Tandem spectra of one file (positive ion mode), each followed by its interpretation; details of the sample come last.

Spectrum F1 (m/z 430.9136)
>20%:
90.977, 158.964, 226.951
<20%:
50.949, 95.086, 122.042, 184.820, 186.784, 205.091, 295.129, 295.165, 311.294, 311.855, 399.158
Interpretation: Probably not a sample metabolite as such: salt cluster ion, C6H6O12Na7+. Estimated probability 0.84. Observed at 1265 s.

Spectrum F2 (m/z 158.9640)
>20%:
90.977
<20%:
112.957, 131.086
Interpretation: Reads as inorganic or metal-containing ion. Estimated probability 0.80. Observed at 1266 s.

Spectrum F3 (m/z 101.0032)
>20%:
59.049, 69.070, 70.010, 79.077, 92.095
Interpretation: The ion is C2H6NaOS+. This ion alone may not settle the call. Observed at 1266 s.

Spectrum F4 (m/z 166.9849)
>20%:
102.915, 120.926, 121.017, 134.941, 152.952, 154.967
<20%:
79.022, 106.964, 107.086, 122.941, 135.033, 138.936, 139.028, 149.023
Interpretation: Reads as inorganic or metal-containing ion. Estimated probability 0.80. Observed at 1267 s.

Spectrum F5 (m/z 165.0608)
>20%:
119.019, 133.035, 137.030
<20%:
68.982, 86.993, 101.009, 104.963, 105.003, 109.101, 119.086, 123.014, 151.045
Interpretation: Probably not a sample metabolite as such: magnesium adduct ion, MgC4H13O5+. Estimated probability 0.94. Observed at 1269 s.

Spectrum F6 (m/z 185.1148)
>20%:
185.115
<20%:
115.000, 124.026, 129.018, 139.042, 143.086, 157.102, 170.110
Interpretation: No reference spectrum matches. No formula scored well. Observed at 1271 s.

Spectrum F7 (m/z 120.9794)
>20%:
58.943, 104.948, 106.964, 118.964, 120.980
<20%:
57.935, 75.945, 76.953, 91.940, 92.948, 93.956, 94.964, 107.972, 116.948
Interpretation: Reads as inorganic or metal-containing ion. Estimated probability 0.80. Observed at 1271 s.

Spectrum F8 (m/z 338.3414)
>20%:
57.070 [C4H9+], 69.070 [C5H9+], 71.086 [C5H11+], 81.070 [C6H9+], 83.086 [C6H11+], 95.086 [C7H11+], 97.101 [C7H13+], 109.101 [C8H13+], 111.117 [C8H15+], 114.092 [C6H12NO+], 121.101 [C9H13+], 135.117 [C10H15+], 149.133 [C11H17+], 338.342 [C22H44NO+ precursor]
Interpretation: Ion C22H44NO+, likely [M+H]+ of C22H43NO; structure open. Likely class: Fatty Acyls. Estimated probability 0.95. Observed at 1271 s.

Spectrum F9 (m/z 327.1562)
>20%:
67.054 [C5H7+], 109.101 [C8H13+], 327.157 [C18H24NaO4+ precursor]
<20%:
57.070 [C4H9+], 62.982, 71.086 [C5H11+], 81.070 [C6H9+], 85.101 [C6H13+], 89.060, 133.086, 133.917, 148.084, 159.084, 210.044
Interpretation: Ion formula probably C18H24NaO4+. A better scan would help confirm this. Estimated probability 0.81. Observed at 1274 s.
Chance of each structure for C18H24O4 [M+Na]+: 0.18 Estetrol, CC12CCC3c4ccc(O)cc4CCC3C1C(O)C(O)C2O; 0.82 not listed

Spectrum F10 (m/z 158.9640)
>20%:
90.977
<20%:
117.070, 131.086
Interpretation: Reads as inorganic or metal-containing ion. Estimated probability 0.80. Observed at 1277 s.

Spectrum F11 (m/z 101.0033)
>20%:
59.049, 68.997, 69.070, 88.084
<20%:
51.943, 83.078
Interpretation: The ion is C2H6NaOS+. This ion alone may not settle the call. Observed at 1277 s.

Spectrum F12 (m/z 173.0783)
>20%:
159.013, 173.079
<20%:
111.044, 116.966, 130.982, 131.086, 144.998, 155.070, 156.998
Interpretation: Ion formula probably C6H14NaO4+. This ion alone may not settle the call. Some main peaks are unassigned, so the spectrum may be mixed. Observed at 1278 s.

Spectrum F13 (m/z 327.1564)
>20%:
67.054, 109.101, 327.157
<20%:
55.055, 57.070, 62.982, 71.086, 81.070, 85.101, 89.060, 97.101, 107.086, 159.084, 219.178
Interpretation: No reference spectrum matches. Tentative formulas, best first: C13H28O7P+ 0.52; C18H24NaO4+ 0.08. If right, neutral C13H27O7P, [M+H]+. Under C13H28O7P+: assigned ions: 109.101 C8H13+, 81.070 C6H9+, 71.086 C5H11+, 67.054 C5H7+, 57.070 C4H9+, 55.055 C4H7+. Observed at 1286 s.

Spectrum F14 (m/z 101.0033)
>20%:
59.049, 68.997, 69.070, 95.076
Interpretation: The ion is C2H6NaOS+. This ion alone may not settle the call. Observed at 1288 s.

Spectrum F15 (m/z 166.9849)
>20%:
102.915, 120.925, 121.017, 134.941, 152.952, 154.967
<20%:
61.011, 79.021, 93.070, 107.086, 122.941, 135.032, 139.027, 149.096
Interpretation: Reads as inorganic or metal-containing ion. Estimated probability 0.80. Observed at 1289 s.

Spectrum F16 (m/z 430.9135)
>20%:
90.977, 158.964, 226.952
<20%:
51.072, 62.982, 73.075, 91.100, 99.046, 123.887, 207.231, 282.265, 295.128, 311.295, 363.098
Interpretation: Probably not a sample metabolite as such: salt cluster ion, C6H6O12Na7+. Estimated probability 0.84. Observed at 1291 s.

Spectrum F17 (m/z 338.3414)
>20%:
57.070 [C4H9+], 69.070 [C5H9+], 71.086 [C5H11+], 81.070 [C6H9+], 83.086 [C6H11+], 95.086 [C7H11+], 97.101 [C7H13+], 109.101 [C8H13+], 111.117 [C8H15+], 114.092 [C6H12NO+], 135.117 [C10H15+], 149.133 [C11H17+], 303.305 [C22H39+ (loss of H2O + NH3)], 338.342 [C22H44NO+ precursor]
Interpretation: Ion C22H44NO+, likely [M+H]+ of C22H43NO; structure open. Likely class: Fatty Acyls. Estimated probability 0.95. Observed at 1293 s.

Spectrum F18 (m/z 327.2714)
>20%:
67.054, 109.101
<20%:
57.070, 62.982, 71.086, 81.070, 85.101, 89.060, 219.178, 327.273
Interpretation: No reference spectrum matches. Tentative formulas, best first: C20H39OS+ 0.80. Under C20H39OS+: main product ions: 219.178 C12H27OS+, 109.101 C8H13+, 85.101 C6H13+, 81.070 C6H9+, 71.086 C5H11+, 67.054 C5H7+, 57.070 C4H9+. Observed at 1293 s.

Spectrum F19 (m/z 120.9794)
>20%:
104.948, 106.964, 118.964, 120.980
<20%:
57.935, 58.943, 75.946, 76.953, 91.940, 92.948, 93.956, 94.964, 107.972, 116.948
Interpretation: Reads as inorganic or metal-containing ion. Estimated probability 0.80. Observed at 1294 s.

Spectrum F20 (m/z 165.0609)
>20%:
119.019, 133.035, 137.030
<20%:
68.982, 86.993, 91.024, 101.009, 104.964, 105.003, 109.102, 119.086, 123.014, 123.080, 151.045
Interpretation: Probably not a sample metabolite as such: magnesium adduct ion, MgC4H13O5+. Estimated probability 0.94. Observed at 1295 s.

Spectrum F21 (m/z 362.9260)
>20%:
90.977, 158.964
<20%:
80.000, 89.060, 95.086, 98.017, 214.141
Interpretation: Probably not a sample metabolite as such: salt cluster ion, C5H5O10Na6+. Estimated probability 0.94. Observed at 1297 s.

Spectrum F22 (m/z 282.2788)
>20%:
57.070 [C4H9+], 69.070 [C5H9+], 71.086 [C5H11+], 81.070 [C6H9+], 83.086 [C6H11+], 95.086 [C7H11+], 97.101 [C7H13+], 111.117 [C8H15+], 114.092 [C6H12NO+], 135.117 [C10H15+], 247.242 [C18H31+ (loss of H2O + NH3)], 250.178, 265.253 [C18H33O+ (loss of NH3)], 282.279 [C18H36NO+ precursor]
Interpretation: Ion C18H36NO+, likely [M+H]+ of C18H35NO; structure open. Likely class: Fatty Acyls. Estimated probability 0.72. Observed at 1297 s.

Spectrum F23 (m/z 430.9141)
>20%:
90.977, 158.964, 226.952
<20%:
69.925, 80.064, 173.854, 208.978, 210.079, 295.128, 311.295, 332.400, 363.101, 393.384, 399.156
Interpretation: Probably not a sample metabolite as such: salt cluster ion, C6H6O12Na7+. Estimated probability 0.84. Observed at 1303 s.

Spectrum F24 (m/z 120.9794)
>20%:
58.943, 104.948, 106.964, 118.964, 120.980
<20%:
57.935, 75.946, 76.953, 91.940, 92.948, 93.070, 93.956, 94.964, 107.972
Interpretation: Reads as inorganic or metal-containing ion. Estimated probability 0.80. Observed at 1305 s.

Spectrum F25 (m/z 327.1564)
>20%:
327.157 [C18H24NaO4+ precursor]
<20%:
57.070 [C4H9+], 62.982, 67.054 [C5H7+], 71.086 [C5H11+], 81.070 [C6H9+], 83.086 [C6H11+], 89.060, 109.101 [C8H13+], 133.086, 255.156, 255.722, 278.268, 281.881
Interpretation: Ion formula probably C18H24NaO4+. A better scan would help confirm this. Estimated probability 0.75. Observed at 1308 s.
Chance of each structure for C18H24O4 [M+Na]+: 0.14 O=C(CC1CC2CC1C1C3C=CC(C3)C21)OC1COCOC1; 0.86 not listed

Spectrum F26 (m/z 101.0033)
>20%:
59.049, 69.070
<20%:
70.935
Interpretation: The ion is C2H6NaOS+. This ion alone may not settle the call. Observed at 1309 s.

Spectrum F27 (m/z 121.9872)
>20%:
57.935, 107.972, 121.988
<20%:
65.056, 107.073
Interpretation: Reads as inorganic or metal-containing ion. Estimated probability 0.80. Observed at 1310 s.

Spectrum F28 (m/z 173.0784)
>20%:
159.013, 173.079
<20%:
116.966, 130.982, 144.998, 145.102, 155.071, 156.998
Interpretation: Ion formula probably C6H14NaO4+. This ion alone may not settle the call. Some main peaks are unassigned, so the spectrum may be mixed. Observed at 1311 s.

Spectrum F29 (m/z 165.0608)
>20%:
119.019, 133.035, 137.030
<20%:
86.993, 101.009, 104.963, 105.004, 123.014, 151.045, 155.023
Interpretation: Probably not a sample metabolite as such: magnesium adduct ion, MgC4H13O5+. Estimated probability 0.94. Observed at 1312 s.

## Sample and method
MS platform: Q Exactive HF
Extract: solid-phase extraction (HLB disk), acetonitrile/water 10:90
Material: river surface water
Setting: river, Luxembourg monitoring
Method: LC-HRMS Q Exactive HF, positive mode
Study: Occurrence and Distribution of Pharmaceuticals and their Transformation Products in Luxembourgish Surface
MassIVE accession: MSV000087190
